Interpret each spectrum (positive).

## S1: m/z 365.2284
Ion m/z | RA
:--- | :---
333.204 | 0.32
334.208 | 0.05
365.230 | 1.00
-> Ion C19H34NaO5+, likely [M+Na]+ of C19H34O5; structure open. RT = 815 s.
Peaks:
- m/z 333.204 C18H30NaO4+ (CH4O lost)
- m/z 365.230 C19H34NaO5+ (precursor)

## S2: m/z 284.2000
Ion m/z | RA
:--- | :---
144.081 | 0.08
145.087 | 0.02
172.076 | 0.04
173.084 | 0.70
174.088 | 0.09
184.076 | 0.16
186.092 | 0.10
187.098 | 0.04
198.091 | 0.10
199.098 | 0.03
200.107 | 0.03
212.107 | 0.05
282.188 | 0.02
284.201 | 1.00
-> [M+H]+ of C19H25NO; best candidate, uncertain: 3-methyl-2-[(E)-non-2-enyl]-1H-quinolin-4-one, CCCCCCC=CCc1[nH]c2ccccc2c(=O)c1C. Class: Quinolines and derivatives. RT = 826 s.
Structure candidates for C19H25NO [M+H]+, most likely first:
- 3-methyl-2-[(E)-non-2-enyl]-1H-quinolin-4-one, CCCCCCC=CCc1[nH]c2ccccc2c(=O)c1C, p=62%
- 2-methyl-3-[(Z)-non-2-enyl]-1H-quinolin-4-one, CCCCCCC=CCc1c(C)[nH]c2ccccc2c1=O, p=6%
- something else, p=32%
Peaks:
- m/z 144.081 C10H10N+
- m/z 172.076 C11H10NO+
- m/z 173.084 C11H11NO+•
- m/z 184.076 C12H10NO+
- m/z 186.092 C12H12NO+ (C7H14 lost)
- m/z 198.091 C13H12NO+ (C6H14 lost)
- m/z 200.107 C13H14NO+ (C6H12 lost)
- m/z 212.107 C14H14NO+ (C5H12 lost)
- m/z 284.201 C19H26NO+ (precursor)

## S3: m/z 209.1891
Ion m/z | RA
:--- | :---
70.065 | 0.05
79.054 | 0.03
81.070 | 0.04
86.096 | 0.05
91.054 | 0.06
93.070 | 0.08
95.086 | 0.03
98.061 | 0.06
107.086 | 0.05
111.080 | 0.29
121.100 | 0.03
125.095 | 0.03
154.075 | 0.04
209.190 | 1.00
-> Low-mass fragments fit 111.080 C7H11O+, 107.086 C8H11+, 95.086 C7H11+, 93.070 C7H9+, 81.070 C6H9+, 79.054 C6H7+. RT = 836 s

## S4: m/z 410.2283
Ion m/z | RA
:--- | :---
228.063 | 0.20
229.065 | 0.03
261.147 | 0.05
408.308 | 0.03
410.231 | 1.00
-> Ion formula probably C23H33NNaO4+. RT = 836 s.
Peaks:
- m/z 228.063 C11H11NNaO3+
- m/z 410.231 C23H33NNaO4+ (precursor)

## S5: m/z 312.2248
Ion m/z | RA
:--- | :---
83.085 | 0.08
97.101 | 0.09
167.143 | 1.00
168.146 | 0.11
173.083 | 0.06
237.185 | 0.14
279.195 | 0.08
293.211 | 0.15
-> Low-mass fragments fit 97.101 C7H13+. RT = 856 s

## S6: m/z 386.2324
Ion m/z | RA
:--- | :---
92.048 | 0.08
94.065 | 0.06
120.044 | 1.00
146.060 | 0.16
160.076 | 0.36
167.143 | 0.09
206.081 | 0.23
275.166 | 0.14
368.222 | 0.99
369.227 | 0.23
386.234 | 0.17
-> Low-mass fragments fit 167.143 C11H19O+, 94.065 C6H8N+. RT = 857 s

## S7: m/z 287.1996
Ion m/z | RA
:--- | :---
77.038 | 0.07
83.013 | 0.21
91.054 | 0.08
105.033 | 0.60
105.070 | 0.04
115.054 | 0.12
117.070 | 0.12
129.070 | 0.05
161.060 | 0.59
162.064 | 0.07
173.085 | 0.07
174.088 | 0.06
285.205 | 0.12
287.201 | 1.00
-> Ion C19H27O2+, likely [M+H]+ of C19H26O2; structure open. RT = 858 s.
Peaks:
- m/z 77.038 C6H5+
- m/z 83.013 C4H3O2+
- m/z 91.054 C7H7+
- m/z 105.033 C7H5O+
- m/z 105.070 C8H9+
- m/z 115.054 C9H7+
- m/z 117.070 C9H9+
- m/z 129.070 C10H9+
- m/z 161.060 C10H9O2+
- m/z 287.201 C19H27O2+ (precursor)

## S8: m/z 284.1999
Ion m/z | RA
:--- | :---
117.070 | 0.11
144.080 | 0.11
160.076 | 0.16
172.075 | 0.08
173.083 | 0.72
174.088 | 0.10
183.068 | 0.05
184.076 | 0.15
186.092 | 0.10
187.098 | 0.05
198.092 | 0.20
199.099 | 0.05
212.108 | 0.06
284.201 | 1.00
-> [M+H]+ of C19H25NO; best candidate, uncertain: 3-methyl-2-[(E)-non-2-enyl]-1H-quinolin-4-one, CCCCCCC=CCc1[nH]c2ccccc2c(=O)c1C. Class: Quinolines and derivatives. RT = 868 s.
Structure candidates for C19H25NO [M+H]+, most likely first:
- 3-methyl-2-[(E)-non-2-enyl]-1H-quinolin-4-one, CCCCCCC=CCc1[nH]c2ccccc2c(=O)c1C, p=61%
- 2-methyl-3-[(Z)-non-2-enyl]-1H-quinolin-4-one, CCCCCCC=CCc1c(C)[nH]c2ccccc2c1=O, p=6%
- something else, p=33%
Peaks:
- m/z 117.070 C9H9+
- m/z 144.080 C10H10N+
- m/z 160.076 C10H10NO+
- m/z 172.075 C11H10NO+
- m/z 173.083 C11H11NO+•
- m/z 184.076 C12H10NO+
- m/z 186.092 C12H12NO+ (C7H14 lost)
- m/z 198.092 C13H12NO+ (C6H14 lost)
- m/z 212.108 C14H14NO+ (C5H12 lost)
- m/z 284.201 C19H26NO+ (precursor)

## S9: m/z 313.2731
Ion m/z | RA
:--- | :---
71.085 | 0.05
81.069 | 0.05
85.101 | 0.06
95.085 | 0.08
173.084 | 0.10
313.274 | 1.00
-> Ion formula probably C19H37O3+. RT = 878 s.
Peaks:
- m/z 71.085 C5H11+
- m/z 81.069 C6H9+
- m/z 85.101 C6H13+
- m/z 95.085 C7H11+
- m/z 313.274 C19H37O3+ (precursor)

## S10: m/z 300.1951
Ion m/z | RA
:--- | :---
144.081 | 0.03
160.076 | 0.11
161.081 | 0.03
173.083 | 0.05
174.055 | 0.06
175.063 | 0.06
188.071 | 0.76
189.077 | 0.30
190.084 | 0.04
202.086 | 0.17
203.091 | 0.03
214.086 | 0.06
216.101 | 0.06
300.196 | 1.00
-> Ion C19H26NO2+, likely [M+H]+ of C19H25NO2; structure open. Class: Quinolines and derivatives. RT = 884 s.
Structure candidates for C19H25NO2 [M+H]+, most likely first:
- 1-hydroxy-3-methyl-2-[(E)-non-2-enyl]quinolin-4-one, CCCCCCC=CCc1c(C)c(=O)c2ccccc2n1O, p=30%
- CCCCCCC=CCc1[nH]c2ccccc2c(=O)c1OC (in silico), p=5%
- something else, p=65%
Peaks:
- m/z 144.081 C10H10N+
- m/z 160.076 C10H10NO+
- m/z 174.055 C10H8NO2+
- m/z 188.071 C11H10NO2+
- m/z 189.077 C11H11NO2+•
- m/z 202.086 C12H12NO2+ (C7H14 lost)
- m/z 214.086 C13H12NO2+ (C6H14 lost)
- m/z 216.101 C13H14NO2+ (C6H12 lost)
- m/z 300.196 C19H26NO2+ (precursor)

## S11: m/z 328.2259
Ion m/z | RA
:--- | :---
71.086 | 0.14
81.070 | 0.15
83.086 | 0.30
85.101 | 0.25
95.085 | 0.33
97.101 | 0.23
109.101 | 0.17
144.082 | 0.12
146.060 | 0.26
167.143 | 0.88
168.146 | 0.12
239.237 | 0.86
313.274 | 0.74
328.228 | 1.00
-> Low-mass fragments fit 167.143 C11H19O+, 109.101 C8H13+, 97.101 C7H13+, 95.085 C7H11+, 85.101 C6H13+, 83.086 C6H11+, 81.070 C6H9+, 71.086 C5H11+. RT = 890 s

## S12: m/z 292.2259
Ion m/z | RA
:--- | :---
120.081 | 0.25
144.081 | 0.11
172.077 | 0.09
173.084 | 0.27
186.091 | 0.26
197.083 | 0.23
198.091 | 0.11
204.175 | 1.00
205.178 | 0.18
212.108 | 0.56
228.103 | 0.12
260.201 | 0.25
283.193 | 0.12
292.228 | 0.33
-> Ion C18H30NO2+, likely [M+H]+ of C18H29NO2; structure open. RT = 925 s

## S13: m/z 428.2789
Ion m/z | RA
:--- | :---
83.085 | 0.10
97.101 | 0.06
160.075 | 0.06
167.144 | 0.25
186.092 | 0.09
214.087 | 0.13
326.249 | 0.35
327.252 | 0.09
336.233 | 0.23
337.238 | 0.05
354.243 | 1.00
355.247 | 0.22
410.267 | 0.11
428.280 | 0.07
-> Low-mass fragments fit 160.075 C10H10NO+, 97.101 C7H13+, 83.085 C6H11+. RT = 931 s

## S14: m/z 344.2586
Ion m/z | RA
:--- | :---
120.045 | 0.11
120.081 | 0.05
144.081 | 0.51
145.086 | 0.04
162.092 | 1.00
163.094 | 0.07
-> Ion C22H34NO2+, likely [M+H]+ of C22H33NO2; structure open. RT = 937 s.
Peaks:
- m/z 120.045 C7H6NO+
- m/z 120.081 C8H10N+
- m/z 144.081 C10H10N+
- m/z 162.092 C10H12NO+

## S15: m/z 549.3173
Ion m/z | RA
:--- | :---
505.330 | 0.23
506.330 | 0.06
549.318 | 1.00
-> Ion C32H46NaO6+, likely [M+Na]+ of C32H46O6; structure open. RT = 938 s

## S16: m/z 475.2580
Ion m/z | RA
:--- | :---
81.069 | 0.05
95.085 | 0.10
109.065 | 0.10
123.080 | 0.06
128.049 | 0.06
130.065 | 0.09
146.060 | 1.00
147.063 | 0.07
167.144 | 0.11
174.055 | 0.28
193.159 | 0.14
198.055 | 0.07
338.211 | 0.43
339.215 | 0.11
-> Low-mass fragments fit 130.065 C9H8N+, 128.049 C9H6N+, 123.080 C8H11O+, 109.065 C7H9O+, 95.085 C7H11+, 81.069 C6H9+. RT = 941 s

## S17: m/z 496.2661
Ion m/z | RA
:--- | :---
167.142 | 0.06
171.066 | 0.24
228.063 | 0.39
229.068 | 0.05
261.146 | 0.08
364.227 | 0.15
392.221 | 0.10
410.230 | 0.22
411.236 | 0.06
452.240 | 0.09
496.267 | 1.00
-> Ion C27H39NNaO6+, likely [M+Na]+ of C27H39NO6; structure open. RT = 950 s.
Peaks:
- m/z 167.142 C11H19O+
- m/z 171.066 C8H11O4+
- m/z 228.063 C11H11NNaO3+
- m/z 261.146 C14H22NaO3+
- m/z 364.227 C24H30NO2+
- m/z 410.230 C23H33NNaO4+ (C4H6O2 lost)
- m/z 452.240 C25H35NNaO5+ (C2H4O lost)
- m/z 496.267 C27H39NNaO6+ (precursor)

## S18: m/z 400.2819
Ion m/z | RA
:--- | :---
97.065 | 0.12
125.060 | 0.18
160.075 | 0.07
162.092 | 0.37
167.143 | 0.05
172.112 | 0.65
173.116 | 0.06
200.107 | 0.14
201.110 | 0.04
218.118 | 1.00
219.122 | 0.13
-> Low-mass fragments fit 172.112 C12H14N+, 125.060 C7H9O2+, 97.065 C6H9O+. Ranked ion formulas (unconfirmed): C25H38NO3+ (83% of fragment height). RT = 953 s

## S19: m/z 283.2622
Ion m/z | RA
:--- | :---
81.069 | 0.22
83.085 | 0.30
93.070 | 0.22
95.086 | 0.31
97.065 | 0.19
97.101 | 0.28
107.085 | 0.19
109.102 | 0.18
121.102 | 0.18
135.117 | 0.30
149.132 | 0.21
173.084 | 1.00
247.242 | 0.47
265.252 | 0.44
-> Ion C18H35O2+, likely [M+H]+ of C18H34O2; structure open. RT = 965 s.
Peaks:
- m/z 81.069 C6H9+
- m/z 83.085 C6H11+
- m/z 93.070 C7H9+
- m/z 95.086 C7H11+
- m/z 97.065 C6H9O+
- m/z 97.101 C7H13+
- m/z 107.085 C8H11+
- m/z 109.102 C8H13+
- m/z 121.102 C9H13+
- m/z 135.117 C10H15+
- m/z 149.132 C11H17+
- m/z 247.242 C18H31+ (2 H2O lost)
- m/z 265.252 C18H33O+ (H2O lost)

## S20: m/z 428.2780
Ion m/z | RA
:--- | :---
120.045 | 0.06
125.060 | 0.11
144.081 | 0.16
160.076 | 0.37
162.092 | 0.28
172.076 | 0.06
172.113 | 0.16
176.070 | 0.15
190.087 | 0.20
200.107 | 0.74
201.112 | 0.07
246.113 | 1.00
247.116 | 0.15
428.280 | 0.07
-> Low-mass fragments fit 144.081 C10H10N+, 125.060 C7H9O2+. RT = 985 s

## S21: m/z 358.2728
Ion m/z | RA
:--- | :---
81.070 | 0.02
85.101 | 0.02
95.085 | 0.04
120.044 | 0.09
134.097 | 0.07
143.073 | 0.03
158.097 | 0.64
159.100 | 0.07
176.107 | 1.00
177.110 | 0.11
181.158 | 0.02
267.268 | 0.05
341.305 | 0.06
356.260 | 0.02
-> Ion formula probably C23H36NO2+. RT = 990 s.
Peaks:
- m/z 120.044 C7H6NO+
- m/z 134.097 C9H12N+
- m/z 158.097 C11H12N+
- m/z 176.107 C11H14NO+

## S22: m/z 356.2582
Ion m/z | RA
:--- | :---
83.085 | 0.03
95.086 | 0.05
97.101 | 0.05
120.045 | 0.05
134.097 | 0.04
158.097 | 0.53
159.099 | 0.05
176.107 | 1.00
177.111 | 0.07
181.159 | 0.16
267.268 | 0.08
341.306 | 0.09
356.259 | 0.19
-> Ion formula probably C23H34NO2+. RT = 992 s.
Peaks:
- m/z 95.086 C7H11+
- m/z 97.101 C7H13+
- m/z 120.045 C7H6NO+
- m/z 134.097 C9H12N+
- m/z 158.097 C11H12N+
- m/z 176.107 C11H14NO+
- m/z 181.159 C12H21O+
- m/z 356.259 C23H34NO2+ (precursor)

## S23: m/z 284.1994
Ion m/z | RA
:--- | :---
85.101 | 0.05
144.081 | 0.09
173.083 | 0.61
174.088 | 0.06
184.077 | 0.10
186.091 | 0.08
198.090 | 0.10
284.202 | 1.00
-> [M+H]+ of C19H25NO; best candidate, uncertain: 3-methyl-2-[(E)-non-2-enyl]-1H-quinolin-4-one, CCCCCCC=CCc1[nH]c2ccccc2c(=O)c1C. Class: Quinolines and derivatives. RT = 1035 s.
Structure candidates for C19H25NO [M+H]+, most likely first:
- 3-methyl-2-[(E)-non-2-enyl]-1H-quinolin-4-one, CCCCCCC=CCc1[nH]c2ccccc2c(=O)c1C, p=61%
- 2-methyl-3-[(Z)-non-2-enyl]-1H-quinolin-4-one, CCCCCCC=CCc1c(C)[nH]c2ccccc2c1=O, p=6%
- something else, p=33%
Peaks:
- m/z 85.101 C6H13+
- m/z 144.081 C10H10N+
- m/z 173.083 C11H11NO+•
- m/z 186.091 C12H12NO+ (C7H14 lost)
- m/z 198.090 C13H12NO+ (C6H14 lost)
- m/z 284.202 C19H26NO+ (precursor)

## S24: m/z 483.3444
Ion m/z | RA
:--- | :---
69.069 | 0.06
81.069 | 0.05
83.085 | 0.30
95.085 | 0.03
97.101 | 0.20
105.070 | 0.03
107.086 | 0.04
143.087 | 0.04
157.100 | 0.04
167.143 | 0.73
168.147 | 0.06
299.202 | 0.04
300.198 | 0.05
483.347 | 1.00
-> Ion formula probably C31H47O4+. RT = 1043 s.
Peaks:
- m/z 69.069 C5H9+
- m/z 81.069 C6H9+
- m/z 83.085 C6H11+
- m/z 95.085 C7H11+
- m/z 97.101 C7H13+
- m/z 105.070 C8H9+
- m/z 107.086 C8H11+
- m/z 167.143 C11H19O+
- m/z 483.347 C31H47O4+ (precursor)

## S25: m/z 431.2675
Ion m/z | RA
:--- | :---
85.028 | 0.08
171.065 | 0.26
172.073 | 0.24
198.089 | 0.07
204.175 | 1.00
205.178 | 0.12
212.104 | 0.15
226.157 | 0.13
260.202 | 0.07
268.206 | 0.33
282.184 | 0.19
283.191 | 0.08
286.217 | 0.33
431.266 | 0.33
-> Ion formula probably C28H35N2O2+. RT = 1059 s.
Peaks:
- m/z 85.028 C4H5O2+
- m/z 204.175 C14H22N+
- m/z 268.206 C19H26N+
- m/z 286.217 C19H28NO+
- m/z 431.266 C28H35N2O2+ (precursor)

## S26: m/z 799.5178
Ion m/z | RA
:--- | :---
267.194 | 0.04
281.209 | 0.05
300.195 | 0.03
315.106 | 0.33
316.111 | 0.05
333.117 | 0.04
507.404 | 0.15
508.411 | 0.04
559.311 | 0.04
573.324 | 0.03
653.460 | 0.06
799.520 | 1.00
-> Ion C41H76NaO13+, likely [M+Na]+ of C41H76O13; structure open. RT = 1078 s

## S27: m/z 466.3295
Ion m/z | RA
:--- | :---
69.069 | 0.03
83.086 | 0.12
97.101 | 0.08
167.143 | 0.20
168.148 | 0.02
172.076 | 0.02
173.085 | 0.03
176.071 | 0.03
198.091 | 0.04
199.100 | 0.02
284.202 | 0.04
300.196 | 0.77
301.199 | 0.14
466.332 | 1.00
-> Ion formula probably C30H44NO3+. RT = 1097 s.
Peaks:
- m/z 69.069 C5H9+
- m/z 83.086 C6H11+
- m/z 97.101 C7H13+
- m/z 167.143 C11H19O+
- m/z 198.091 C13H12NO+
- m/z 284.202 C19H26NO+
- m/z 300.196 C19H26NO2+
- m/z 466.332 C30H44NO3+ (precursor)

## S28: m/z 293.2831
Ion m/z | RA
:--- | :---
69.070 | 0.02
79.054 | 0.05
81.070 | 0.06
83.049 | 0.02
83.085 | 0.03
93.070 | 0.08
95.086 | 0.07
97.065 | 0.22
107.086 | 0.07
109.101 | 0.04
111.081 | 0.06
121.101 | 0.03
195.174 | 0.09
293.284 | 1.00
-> Ion C20H37O+, likely [M+H]+ of C20H36O; structure open. RT = 1103 s.
Peaks:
- m/z 69.070 C5H9+
- m/z 79.054 C6H7+
- m/z 81.070 C6H9+
- m/z 83.049 C5H7O+
- m/z 83.085 C6H11+
- m/z 93.070 C7H9+
- m/z 95.086 C7H11+
- m/z 97.065 C6H9O+
- m/z 107.086 C8H11+
- m/z 109.101 C8H13+
- m/z 111.081 C7H11O+
- m/z 121.101 C9H13+
- m/z 195.174 C13H23O+ (C7H14 lost)
- m/z 293.284 C20H37O+ (precursor)

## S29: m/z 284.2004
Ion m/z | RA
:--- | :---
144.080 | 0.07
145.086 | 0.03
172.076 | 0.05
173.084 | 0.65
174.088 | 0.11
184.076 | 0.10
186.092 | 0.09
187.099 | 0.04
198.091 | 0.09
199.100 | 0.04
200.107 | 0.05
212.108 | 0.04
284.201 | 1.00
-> [M+H]+ of C19H25NO; best candidate, uncertain: 3-methyl-2-[(E)-non-2-enyl]-1H-quinolin-4-one, CCCCCCC=CCc1[nH]c2ccccc2c(=O)c1C. Class: Quinolines and derivatives. RT = 1223 s.
Structure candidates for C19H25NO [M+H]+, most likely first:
- 3-methyl-2-[(E)-non-2-enyl]-1H-quinolin-4-one, CCCCCCC=CCc1[nH]c2ccccc2c(=O)c1C, p=62%
- 2-methyl-3-[(Z)-non-2-enyl]-1H-quinolin-4-one, CCCCCCC=CCc1c(C)[nH]c2ccccc2c1=O, p=6%
- something else, p=32%
Peaks:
- m/z 144.080 C10H10N+
- m/z 172.076 C11H10NO+
- m/z 173.084 C11H11NO+•
- m/z 184.076 C12H10NO+
- m/z 186.092 C12H12NO+ (C7H14 lost)
- m/z 198.091 C13H12NO+ (C6H14 lost)
- m/z 200.107 C13H14NO+ (C6H12 lost)
- m/z 212.108 C14H14NO+ (C5H12 lost)
- m/z 284.201 C19H26NO+ (precursor)

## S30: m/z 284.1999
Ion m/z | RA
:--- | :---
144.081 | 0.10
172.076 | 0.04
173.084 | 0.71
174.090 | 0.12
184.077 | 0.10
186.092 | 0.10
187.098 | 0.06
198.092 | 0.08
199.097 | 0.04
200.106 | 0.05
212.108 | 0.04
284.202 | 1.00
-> Ion formula probably C19H26NO+. The call may need more than this one scan. RT = 1281 s.
Structure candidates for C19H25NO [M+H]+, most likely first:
- 3-methyl-2-[(E)-non-2-enyl]-1H-quinolin-4-one, CCCCCCC=CCc1[nH]c2ccccc2c(=O)c1C, p=30%
- something else, p=70%
Peaks:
- m/z 144.081 C10H10N+
- m/z 172.076 C11H10NO+
- m/z 173.084 C11H11NO+•
- m/z 186.092 C12H12NO+ (C7H14 lost)
- m/z 200.106 C13H14NO+ (C6H12 lost)
- m/z 284.202 C19H26NO+ (precursor)

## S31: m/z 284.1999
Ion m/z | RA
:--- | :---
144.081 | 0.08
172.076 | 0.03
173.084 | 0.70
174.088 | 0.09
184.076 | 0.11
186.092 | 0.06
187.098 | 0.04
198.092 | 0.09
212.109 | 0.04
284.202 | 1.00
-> [M+H]+ of C19H25NO; best candidate, uncertain: 3-methyl-2-[(E)-non-2-enyl]-1H-quinolin-4-one, CCCCCCC=CCc1[nH]c2ccccc2c(=O)c1C. Class: Quinolines and derivatives. RT = 1324 s.
Structure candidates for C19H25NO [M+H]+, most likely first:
- 3-methyl-2-[(E)-non-2-enyl]-1H-quinolin-4-one, CCCCCCC=CCc1[nH]c2ccccc2c(=O)c1C, p=62%
- 2-methyl-3-[(Z)-non-2-enyl]-1H-quinolin-4-one, CCCCCCC=CCc1c(C)[nH]c2ccccc2c1=O, p=6%
- something else, p=32%
Peaks:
- m/z 144.081 C10H10N+
- m/z 172.076 C11H10NO+
- m/z 173.084 C11H11NO+•
- m/z 184.076 C12H10NO+
- m/z 198.092 C13H12NO+ (C6H14 lost)
- m/z 284.202 C19H26NO+ (precursor)

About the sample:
Source: Burkholderia thailandensis
Acquired on: impact II
Study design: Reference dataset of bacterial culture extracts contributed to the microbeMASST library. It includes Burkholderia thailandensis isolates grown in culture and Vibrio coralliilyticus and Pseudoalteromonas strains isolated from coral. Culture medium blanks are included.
Sample metadata: material: bacterial culture extract
